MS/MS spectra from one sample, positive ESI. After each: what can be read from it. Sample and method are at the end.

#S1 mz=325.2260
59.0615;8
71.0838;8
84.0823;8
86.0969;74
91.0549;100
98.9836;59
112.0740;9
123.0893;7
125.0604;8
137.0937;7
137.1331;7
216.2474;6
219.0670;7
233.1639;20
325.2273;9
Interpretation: [M]+ of C21H29N2O, probably Denatonium, CC[N+](CC)(CC(=O)Nc1c(C)cccc1C)Cc1ccccc1. Estimated probability 0.88. Elutes at 17.5 min.
Peak formulas, by exact mass: 325.2273 precursor; 233.1639 C14H21N2O+ (loss of C7H8); 137.1331 C10H17+; 91.0549 C7H7+ benzyl/tropylium; 86.0969 C5H12N+; 59.0615 C2H7N2+
Chance of each structure for C21H29N2O [M]+: Denatonium, CC[N+](CC)(CC(=O)Nc1c(C)cccc1C)Cc1ccccc1: 0.88; other: 0.12

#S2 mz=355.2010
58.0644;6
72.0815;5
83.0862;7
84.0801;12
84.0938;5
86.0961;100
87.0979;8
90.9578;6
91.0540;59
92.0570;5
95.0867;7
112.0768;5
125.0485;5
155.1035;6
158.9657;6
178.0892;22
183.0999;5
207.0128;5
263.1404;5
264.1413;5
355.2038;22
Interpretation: By mass alone: 112.0768 C6H10NO+, 91.0540 C7H7+, 86.0961 C5H12N+, 84.0801 C5H10N+, 83.0862 C6H11+, 72.0815 C4H10N+, 58.0644 C3H8N+. Formula: undetermined. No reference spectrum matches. Elutes at 17.6 min.

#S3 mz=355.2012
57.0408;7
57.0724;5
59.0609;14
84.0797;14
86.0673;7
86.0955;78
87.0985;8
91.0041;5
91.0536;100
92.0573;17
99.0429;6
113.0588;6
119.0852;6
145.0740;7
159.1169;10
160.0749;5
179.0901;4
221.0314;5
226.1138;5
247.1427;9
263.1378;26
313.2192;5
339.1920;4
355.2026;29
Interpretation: Tentative composition C21H27N2O3+. The call may need more than this one scan. Estimated probability 0.54. Elutes at 17.6 min.
Peak formulas, by exact mass: 355.2026 precursor; 263.1378 C14H19N2O3+ (loss of C7H8); 247.1427 C14H19N2O2+; 160.0749 C10H10NO+; 159.1169 C12H15+; 119.0852 C9H11+; 113.0588 C6H9O2+; 99.0429 C5H7O2+; 91.0536 C7H7+; 86.0955 C5H12N+; 84.0797 C5H10N+; 59.0609 C2H7N2+

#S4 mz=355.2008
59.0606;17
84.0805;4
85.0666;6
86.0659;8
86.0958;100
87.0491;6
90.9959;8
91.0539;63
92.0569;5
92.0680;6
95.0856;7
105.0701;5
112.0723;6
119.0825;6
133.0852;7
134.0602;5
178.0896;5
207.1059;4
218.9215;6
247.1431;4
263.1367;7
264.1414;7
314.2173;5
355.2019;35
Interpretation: Tentative composition C21H27N2O3+. The call may need more than this one scan. Estimated probability 0.58. Elutes at 17.6 min.
Peak formulas, by exact mass: 355.2019 precursor; 263.1367 C14H19N2O3+ (loss of C7H8); 247.1431 C14H19N2O2+; 134.0602 C8H8NO+; 119.0825 C4H11N2O2+; 105.0701 C8H9+; 95.0856 C7H11+; 91.0539 C7H7+; 86.0958 C5H12N+; 84.0805 C5H10N+; 59.0606 C2H7N2+

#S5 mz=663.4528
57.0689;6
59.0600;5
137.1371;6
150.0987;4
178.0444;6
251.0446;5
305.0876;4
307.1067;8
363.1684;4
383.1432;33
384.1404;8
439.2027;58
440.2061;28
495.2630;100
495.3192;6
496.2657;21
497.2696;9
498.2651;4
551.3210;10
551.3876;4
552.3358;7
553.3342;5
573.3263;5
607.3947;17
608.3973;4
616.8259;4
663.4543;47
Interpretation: Ion C42H64O4P+, likely [M+H]+ of C42H63O4P; structure open. A better scan would help confirm this. Estimated probability 0.83. Elutes at 17.6 min.
Peak formulas, by exact mass: 663.4543 precursor; 607.3947 C38H56O4P+ (loss of C4H8); 495.2630 C30H40O4P+; 439.2027 C26H32O4P+; 383.1432 C22H24O4P+; 363.1684 C20H28O4P+; 307.1067 C16H20O4P+; 251.0446 C12H12O4P+; 57.0689 C4H9+
Chance of each structure for C42H63O4P [M+H]+: Tris(2,4-di-tert-butylphenyl)phosphate, CC(C)(C)c1ccc(OP(=O)(Oc2ccc(C(C)(C)C)cc2C(C)(C)C)Oc2ccc(C(C)(C)C)cc2C(C)(C)C)c(C(C)(C)C)c1: 0.33; tris(2,6-ditert-butylphenyl) phosphate, CC(C)(C)c1cccc(C(C)(C)C)c1OP(=O)(Oc1c(C(C)(C)C)cccc1C(C)(C)C)Oc1c(C(C)(C)C)cccc1C(C)(C)C: 0.09; tris(2,5-ditert-butylphenyl) phosphate, CC(C)(C)c1ccc(C(C)(C)C)c(OP(=O)(Oc2cc(C(C)(C)C)ccc2C(C)(C)C)Oc2cc(C(C)(C)C)ccc2C(C)(C)C)c1: 0.06; tris(2,3-ditert-butylphenyl) phosphate, CC(C)(C)c1cccc(OP(=O)(Oc2cccc(C(C)(C)C)c2C(C)(C)C)Oc2cccc(C(C)(C)C)c2C(C)(C)C)c1C(C)(C)C: 0.04; other: 0.48

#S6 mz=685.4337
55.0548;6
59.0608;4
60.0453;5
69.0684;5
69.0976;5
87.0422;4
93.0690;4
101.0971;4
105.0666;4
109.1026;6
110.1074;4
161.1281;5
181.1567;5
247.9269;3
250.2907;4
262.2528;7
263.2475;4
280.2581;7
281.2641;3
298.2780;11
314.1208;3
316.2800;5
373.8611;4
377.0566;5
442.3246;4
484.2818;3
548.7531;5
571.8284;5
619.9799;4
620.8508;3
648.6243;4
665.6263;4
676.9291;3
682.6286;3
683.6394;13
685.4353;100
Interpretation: Composition C42H63NaO4P+; not identified further. Another ion of the same compound would help confirm this. Elutes at 17.6 min.

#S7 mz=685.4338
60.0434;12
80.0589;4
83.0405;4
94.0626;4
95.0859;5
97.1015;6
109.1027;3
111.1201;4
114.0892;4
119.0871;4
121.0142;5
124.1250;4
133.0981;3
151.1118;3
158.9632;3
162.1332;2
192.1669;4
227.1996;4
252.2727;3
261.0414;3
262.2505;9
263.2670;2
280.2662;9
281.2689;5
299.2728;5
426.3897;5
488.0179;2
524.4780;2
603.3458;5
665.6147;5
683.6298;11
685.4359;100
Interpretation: Composition C42H63NaO4P+; not identified further. Another ion of the same compound would help confirm this. Elutes at 17.6 min.

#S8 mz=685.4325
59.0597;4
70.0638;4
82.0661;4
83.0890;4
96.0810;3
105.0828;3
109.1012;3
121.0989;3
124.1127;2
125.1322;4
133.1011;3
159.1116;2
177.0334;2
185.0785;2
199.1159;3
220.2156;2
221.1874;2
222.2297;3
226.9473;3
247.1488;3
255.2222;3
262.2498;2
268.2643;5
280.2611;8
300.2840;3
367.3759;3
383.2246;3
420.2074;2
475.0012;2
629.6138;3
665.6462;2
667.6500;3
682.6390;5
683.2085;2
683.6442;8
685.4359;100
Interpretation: By mass alone: 133.1011 C10H13+, 125.1322 C9H17+, 124.1127 C8H14N+, 109.1012 C8H13+, 96.0810 C6H10N+, 82.0661 C5H8N+, 70.0638 C4H8N+, 59.0597 C2H7N2+. Formula: undetermined. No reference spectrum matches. Elutes at 17.7 min.

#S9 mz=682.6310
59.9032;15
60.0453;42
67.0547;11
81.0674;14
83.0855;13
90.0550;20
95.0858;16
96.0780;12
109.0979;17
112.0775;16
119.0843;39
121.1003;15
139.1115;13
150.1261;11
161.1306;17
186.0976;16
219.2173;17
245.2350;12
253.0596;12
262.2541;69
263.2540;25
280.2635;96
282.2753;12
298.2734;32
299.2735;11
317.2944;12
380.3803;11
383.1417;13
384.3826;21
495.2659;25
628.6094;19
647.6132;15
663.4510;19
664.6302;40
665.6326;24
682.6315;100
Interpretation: A weak lead: Cer 42:1;O4, C42H83NO5, [M+H]+. Estimated probability 0.58. Elutes at 17.7 min.
Peak formulas, by exact mass: 682.6315 precursor; 384.3826 C24H50NO2+; 299.2735 C22H35+; 298.2734 C18H36NO2+; 280.2635 C18H34NO+; 262.2541 C18H32N+; 150.1261 C10H16N+; 139.1115 C9H15O+; 121.1003 C9H13+; 119.0843 C9H11+; 95.0858 C7H11+; 90.0550 C3H8NO2+; 83.0855 C6H11+; 67.0547 C5H7+; 60.0453 C2H6NO+

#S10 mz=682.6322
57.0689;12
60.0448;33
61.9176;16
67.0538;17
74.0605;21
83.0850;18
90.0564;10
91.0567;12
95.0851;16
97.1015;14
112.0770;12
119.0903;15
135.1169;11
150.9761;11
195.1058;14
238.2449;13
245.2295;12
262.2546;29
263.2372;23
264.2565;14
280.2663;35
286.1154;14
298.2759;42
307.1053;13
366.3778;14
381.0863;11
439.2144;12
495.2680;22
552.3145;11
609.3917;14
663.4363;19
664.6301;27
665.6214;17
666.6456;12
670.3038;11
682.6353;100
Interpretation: A weak lead: Cer 42:1;O4, C42H83NO5, [M+H]+. Elutes at 17.7 min.

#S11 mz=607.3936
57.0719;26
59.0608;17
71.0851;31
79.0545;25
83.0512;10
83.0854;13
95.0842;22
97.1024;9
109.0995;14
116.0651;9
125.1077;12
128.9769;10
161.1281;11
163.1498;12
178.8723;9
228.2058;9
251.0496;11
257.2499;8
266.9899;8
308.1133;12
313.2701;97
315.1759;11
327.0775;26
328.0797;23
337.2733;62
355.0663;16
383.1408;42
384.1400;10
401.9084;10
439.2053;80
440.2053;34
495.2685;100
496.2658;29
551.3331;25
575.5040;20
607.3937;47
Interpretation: Ion C38H56O4P+, likely [M+H]+ of C38H55O4P; structure open. Elutes at 17.7 min.

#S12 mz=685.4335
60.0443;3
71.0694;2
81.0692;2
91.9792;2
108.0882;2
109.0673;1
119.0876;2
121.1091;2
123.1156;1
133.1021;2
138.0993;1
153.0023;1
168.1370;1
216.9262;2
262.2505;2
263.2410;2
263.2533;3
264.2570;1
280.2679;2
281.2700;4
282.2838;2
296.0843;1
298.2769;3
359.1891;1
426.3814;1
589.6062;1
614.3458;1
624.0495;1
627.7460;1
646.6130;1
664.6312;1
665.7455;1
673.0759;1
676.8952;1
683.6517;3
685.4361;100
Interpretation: Composition C42H63NaO4P+; not identified further. Another ion of the same compound would help confirm this. Elutes at 17.7 min.

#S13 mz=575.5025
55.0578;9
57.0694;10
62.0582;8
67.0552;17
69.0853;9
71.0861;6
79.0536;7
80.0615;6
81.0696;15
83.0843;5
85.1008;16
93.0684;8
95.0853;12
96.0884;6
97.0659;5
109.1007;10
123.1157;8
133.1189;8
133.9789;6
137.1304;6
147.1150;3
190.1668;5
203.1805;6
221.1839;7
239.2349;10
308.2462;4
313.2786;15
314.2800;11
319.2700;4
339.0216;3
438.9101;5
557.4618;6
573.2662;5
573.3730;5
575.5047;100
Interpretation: Ion C37H67O4+, likely [M+H-H2O]+ of C37H68O5; structure open. A better scan would help confirm this. Estimated probability 0.78. Elutes at 17.7 min.
Peak formulas, by exact mass: 575.5047 precursor; 239.2349 C16H31O+; 203.1805 C15H23+; 123.1157 C9H15+; 109.1007 C8H13+; 97.0659 C6H9O+; 95.0853 C7H11+; 93.0684 C7H9+; 85.1008 C6H13+; 83.0843 C6H11+; 81.0696 C6H9+; 79.0536 C6H7+; 71.0861 C5H11+; 67.0552 C5H7+; 57.0694 C4H9+

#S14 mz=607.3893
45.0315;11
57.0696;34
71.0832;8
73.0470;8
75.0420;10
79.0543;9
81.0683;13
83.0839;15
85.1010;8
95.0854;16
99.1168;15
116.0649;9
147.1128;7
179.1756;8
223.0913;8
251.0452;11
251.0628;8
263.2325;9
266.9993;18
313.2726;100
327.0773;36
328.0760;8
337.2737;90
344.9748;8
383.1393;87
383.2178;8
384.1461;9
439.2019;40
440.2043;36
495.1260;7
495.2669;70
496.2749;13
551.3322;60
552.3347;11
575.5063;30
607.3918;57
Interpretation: Ion C38H56O4P+, likely [M+H]+ of C38H55O4P; structure open. Elutes at 17.7 min.

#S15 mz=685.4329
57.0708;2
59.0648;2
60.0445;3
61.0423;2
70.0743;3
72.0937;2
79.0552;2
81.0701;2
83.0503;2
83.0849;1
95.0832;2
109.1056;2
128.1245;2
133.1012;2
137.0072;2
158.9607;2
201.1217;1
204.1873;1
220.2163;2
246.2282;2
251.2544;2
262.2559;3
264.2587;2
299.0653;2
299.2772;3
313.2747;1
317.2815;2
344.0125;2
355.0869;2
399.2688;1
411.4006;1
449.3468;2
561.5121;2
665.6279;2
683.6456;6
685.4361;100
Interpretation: Composition C42H63NaO4P+; not identified further. Another ion of the same compound would help confirm this. Elutes at 17.7 min.

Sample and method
Species: Nepenthes x ventrata
Instrument: Bruker Daltonics maXis series
Preparation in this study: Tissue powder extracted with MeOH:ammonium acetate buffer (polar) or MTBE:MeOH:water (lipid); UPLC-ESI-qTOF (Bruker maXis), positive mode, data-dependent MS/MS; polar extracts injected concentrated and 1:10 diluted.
Material: pitcher tissue
Method: diluted 1:10 injection, positive mode
Extract: non-polar (MTBE)
Time: 0 h
Treatment: untreated (no prey)
Study: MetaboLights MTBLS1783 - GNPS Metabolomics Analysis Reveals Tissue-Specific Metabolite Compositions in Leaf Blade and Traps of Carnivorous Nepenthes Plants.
